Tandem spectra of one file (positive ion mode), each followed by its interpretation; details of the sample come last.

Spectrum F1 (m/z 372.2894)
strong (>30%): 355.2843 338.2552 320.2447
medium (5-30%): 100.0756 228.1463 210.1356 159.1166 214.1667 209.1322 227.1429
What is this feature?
Ion formula C24H38NO2+; adduct and structure open. A better scan would help confirm this. Some main peaks are unassigned, so the spectrum may be mixed. Retention 13.3 min.

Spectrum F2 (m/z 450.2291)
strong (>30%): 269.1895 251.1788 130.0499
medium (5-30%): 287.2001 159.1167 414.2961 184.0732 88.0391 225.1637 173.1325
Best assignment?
Low-mass fragments fit 173.1325 C13H17+, 159.1167 C12H15+, 130.0499 C5H8NO3+, 88.0391 C3H6NO2+. Formula candidates: C24H36NO5S+ (87% of fragment height). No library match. Retention 13.4 min.

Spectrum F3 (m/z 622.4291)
strong (>30%): 204.0863 [C8H14NO5+] 126.0548 [C6H8NO2+]
medium (5-30%): 184.0730 [C9H12O4+•] 186.0761 [C8H12NO4+] 138.0549 [C7H8NO2+] 168.0653 [C8H10NO3+] 104.1067 [C5H14NO+] 84.0443 [C4H6NO+]
weak (<5%): 604.3209 293.0589
Best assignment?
Ion C35H60NO8+, likely [M+H]+ of C35H59NO8; structure open. Retention 13.4 min.

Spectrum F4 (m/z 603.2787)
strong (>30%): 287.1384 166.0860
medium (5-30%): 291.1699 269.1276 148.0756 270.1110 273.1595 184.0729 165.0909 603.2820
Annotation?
No confident formula. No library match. Retention 13.4 min.

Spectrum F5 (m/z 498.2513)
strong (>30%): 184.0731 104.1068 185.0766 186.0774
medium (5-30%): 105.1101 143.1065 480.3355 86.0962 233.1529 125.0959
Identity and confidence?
Low-mass fragments fit 143.1065 C8H15O2+, 125.0959 C8H13O+, 104.1068 C5H14NO+, 86.0962 C5H12N+. Commonly read as 104.1068 (choline), though other structures fit. No confident formula. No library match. Retention 13.4 min.

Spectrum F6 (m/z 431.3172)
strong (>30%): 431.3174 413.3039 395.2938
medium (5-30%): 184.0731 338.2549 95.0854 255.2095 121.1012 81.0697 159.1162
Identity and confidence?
Low-mass fragments fit 159.1162 C12H15+, 121.1012 C9H13+, 95.0854 C7H11+, 81.0697 C6H9+. No confident formula. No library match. Retention 13.4 min.

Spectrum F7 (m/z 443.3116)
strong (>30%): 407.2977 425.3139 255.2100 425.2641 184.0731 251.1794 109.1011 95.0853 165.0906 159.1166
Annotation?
Low-mass fragments fit 159.1166 C12H15+, 109.1011 C8H13+, 95.0853 C7H11+. No confident formula. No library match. Retention 13.4 min.

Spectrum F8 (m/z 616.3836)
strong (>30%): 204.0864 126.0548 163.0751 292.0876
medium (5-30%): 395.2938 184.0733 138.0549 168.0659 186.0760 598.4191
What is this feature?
Formula candidates: C35H54NO8+ (84% of fragment height). Under C35H54NO8+: fragments: 395.2938 C27H39O2+, 204.0864 C8H14NO5+, 186.0760 C8H12NO4+, 168.0659 C8H10NO3+, 163.0751 C10H11O2+, 138.0549 C7H8NO2+, 126.0548 C6H8NO2+. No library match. Retention 13.4 min.

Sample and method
Species: Homo sapiens
Method: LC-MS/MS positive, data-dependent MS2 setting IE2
Material: meconium
Dataset: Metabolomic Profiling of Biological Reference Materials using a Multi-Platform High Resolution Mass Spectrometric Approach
